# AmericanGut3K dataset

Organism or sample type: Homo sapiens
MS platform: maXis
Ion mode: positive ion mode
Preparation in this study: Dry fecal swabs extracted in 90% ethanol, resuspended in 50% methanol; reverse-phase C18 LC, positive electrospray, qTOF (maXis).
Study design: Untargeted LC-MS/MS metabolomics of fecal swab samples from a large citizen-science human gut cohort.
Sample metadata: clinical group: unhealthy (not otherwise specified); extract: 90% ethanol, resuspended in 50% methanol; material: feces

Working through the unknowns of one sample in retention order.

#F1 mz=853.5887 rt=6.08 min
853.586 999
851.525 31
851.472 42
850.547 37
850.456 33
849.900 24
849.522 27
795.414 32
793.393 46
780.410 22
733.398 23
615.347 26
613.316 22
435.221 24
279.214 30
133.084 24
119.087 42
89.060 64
Ion formula probably C42H86NaO15+. This ion alone may not settle the call.

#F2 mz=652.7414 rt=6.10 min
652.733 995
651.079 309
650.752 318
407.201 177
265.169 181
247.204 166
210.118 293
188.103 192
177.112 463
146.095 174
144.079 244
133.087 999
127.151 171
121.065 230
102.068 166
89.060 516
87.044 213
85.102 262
Small ions: 89.060 C4H9O2+, 87.044 C4H7O2+, 85.102 C6H13+. Often a marker: 89.060 (polyethylene glycol unit); isomers are possible.

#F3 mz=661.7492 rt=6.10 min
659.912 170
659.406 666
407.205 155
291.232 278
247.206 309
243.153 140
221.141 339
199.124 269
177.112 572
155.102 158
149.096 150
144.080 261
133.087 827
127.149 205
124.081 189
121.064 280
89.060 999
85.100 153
Small ions: 89.060 C4H9O2+, 85.100 C6H13+. Often a marker: 89.060 (polyethylene glycol unit); isomers are possible.

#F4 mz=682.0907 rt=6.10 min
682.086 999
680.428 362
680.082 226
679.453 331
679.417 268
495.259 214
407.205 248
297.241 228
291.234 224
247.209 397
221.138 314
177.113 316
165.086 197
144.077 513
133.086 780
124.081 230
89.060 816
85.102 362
Small ions: 89.060 C4H9O2+, 85.102 C6H13+. Often a marker: 89.060 (polyethylene glycol unit); isomers are possible.

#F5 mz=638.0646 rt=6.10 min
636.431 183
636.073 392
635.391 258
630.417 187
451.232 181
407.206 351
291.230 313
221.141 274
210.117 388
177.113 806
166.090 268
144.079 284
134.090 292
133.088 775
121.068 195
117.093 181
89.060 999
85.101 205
Small ions: 89.060 C4H9O2+, 85.101 C6H13+. Often a marker: 89.060 (polyethylene glycol unit); isomers are possible.

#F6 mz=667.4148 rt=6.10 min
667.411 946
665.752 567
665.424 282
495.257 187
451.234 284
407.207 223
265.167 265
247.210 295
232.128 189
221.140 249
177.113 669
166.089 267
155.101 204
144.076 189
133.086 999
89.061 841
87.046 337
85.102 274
Small ions: 85.102 C6H13+.

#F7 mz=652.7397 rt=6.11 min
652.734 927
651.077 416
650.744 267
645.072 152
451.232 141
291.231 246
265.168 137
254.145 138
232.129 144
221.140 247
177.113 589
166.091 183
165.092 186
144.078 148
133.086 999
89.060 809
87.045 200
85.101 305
Small ions: 89.060 C4H9O2+, 85.101 C6H13+. Often a marker: 89.060 (polyethylene glycol unit); isomers are possible.

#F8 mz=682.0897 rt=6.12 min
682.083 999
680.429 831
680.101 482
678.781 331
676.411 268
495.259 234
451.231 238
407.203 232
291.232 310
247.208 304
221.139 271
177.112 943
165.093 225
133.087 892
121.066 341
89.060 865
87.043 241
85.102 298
Small ions: 89.060 C4H9O2+. Often a marker: 89.060 (polyethylene glycol unit); isomers are possible.

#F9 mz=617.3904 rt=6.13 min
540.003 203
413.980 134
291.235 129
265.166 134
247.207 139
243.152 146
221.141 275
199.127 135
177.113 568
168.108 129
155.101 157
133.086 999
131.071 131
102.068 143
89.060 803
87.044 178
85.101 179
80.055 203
Small ions: 89.060 C4H9O2+, 87.044 C4H7O2+, 85.101 C6H13+. Often a marker: 89.060 (polyethylene glycol unit); isomers are possible.

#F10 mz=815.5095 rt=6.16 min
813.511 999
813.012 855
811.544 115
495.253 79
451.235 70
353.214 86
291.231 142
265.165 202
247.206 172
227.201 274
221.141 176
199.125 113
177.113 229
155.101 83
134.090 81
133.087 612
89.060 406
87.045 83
Small ions: 89.060 C4H9O2+, 87.045 C4H7O2+. Often a marker: 89.060 (polyethylene glycol unit); isomers are possible.

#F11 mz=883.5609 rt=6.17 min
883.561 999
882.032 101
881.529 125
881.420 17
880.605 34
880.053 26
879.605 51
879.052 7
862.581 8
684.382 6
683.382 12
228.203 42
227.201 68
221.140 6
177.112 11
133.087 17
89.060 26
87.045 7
Ion formula probably C42H84NaO17+.

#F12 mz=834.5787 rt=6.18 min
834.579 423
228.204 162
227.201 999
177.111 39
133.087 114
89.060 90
Likely CCCCCCCCCCCC(=O)OCCOCCOCCOCCOCCOCCOCCOCCOCCOCCOCCOCCOCCOCCO or a close isomer (C40H80O16, [M+NH4]+).
Assigned peaks: 834.579 C40H84NO16+ (precursor) | 227.201 C14H27O2+ | 89.060 C4H9O2+
Structure candidates for C40H80O16 [M+NH4]+, most likely first: CCCCCCCCCCCC(=O)OCCOCCOCCOCCOCCOCCOCCOCCOCCOCCOCCOCCOCCOCCO (76%) | not listed (24%)

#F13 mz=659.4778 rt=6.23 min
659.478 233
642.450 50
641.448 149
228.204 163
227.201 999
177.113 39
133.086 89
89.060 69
Small ions: 89.060 C4H9O2+.

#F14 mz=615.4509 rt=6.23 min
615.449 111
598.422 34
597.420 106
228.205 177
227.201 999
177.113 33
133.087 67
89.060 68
Small ions: 89.060 C4H9O2+.

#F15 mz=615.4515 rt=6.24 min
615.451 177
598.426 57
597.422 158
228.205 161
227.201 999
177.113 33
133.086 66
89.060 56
Small ions: 89.060 C4H9O2+.

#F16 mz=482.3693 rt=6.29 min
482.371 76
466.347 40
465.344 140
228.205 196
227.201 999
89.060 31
Likely CCCCCCCCCCCC(=O)OCCOCCOCCOCCOCCOCCO or a close isomer (C24H48O8, [M+NH4]+).
Assigned peaks: 482.371 C24H52NO8+ (precursor) | 465.344 C24H49O8+ | 227.201 C14H27O2+
Structure candidates for C24H48O8 [M+NH4]+, most likely first: CCCCCCCCCCCC(=O)OCCOCCOCCOCCOCCOCCO (77%) | not listed (23%)

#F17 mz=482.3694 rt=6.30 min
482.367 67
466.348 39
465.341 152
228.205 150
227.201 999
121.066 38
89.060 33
Likely CCCCCCCCCCCC(=O)OCCOCCOCCOCCOCCOCCO or a close isomer (C24H48O8, [M+NH4]+).
Assigned peaks: 482.367 C24H52NO8+ (precursor) | 465.341 C24H49O8+ | 227.201 C14H27O2+
Structure candidates for C24H48O8 [M+NH4]+, most likely first: CCCCCCCCCCCC(=O)OCCOCCOCCOCCOCCOCCO (77%) | not listed (23%)

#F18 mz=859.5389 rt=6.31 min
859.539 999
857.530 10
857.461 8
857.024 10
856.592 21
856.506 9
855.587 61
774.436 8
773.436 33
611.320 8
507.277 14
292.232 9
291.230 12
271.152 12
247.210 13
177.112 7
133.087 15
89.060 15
Ion formula probably C43H80NaO15+.

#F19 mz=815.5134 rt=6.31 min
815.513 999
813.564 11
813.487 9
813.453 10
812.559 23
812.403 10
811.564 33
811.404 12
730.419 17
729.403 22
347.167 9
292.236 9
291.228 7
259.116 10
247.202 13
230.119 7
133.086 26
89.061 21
Ion formula probably C41H76NaO14+. This ion alone may not settle the call.

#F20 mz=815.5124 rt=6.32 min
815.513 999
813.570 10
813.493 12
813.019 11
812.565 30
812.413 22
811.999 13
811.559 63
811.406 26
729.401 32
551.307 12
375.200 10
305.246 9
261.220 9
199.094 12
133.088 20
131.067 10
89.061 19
Ion formula probably C41H76NaO14+. This ion alone may not settle the call.

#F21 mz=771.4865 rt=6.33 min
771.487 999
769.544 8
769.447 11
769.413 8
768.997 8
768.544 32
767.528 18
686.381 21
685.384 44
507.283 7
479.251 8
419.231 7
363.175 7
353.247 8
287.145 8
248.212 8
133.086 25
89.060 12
Ion formula probably C39H72NaO13+. This scan alone may not settle the call.

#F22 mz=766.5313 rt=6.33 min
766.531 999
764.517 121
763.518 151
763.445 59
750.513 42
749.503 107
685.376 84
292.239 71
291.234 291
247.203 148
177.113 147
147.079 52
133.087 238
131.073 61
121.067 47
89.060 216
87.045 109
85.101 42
Ion formula probably C39H76NO13+.

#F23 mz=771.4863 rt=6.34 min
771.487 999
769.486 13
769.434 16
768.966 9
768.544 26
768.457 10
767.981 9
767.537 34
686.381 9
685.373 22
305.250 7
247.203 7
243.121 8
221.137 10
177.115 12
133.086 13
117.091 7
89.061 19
Ion formula probably C39H72NaO13+.

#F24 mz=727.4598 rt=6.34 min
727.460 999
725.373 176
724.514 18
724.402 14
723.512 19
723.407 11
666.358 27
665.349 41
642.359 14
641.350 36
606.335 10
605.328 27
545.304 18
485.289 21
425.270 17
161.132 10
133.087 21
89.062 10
The ion is C37H68NaO12+. This ion alone may not settle the call.

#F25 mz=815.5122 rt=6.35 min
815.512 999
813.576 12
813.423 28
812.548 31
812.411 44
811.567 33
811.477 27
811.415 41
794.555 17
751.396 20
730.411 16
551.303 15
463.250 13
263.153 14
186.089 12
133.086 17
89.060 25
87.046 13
Ion formula probably C41H76NaO14+. This ion alone may not settle the call.
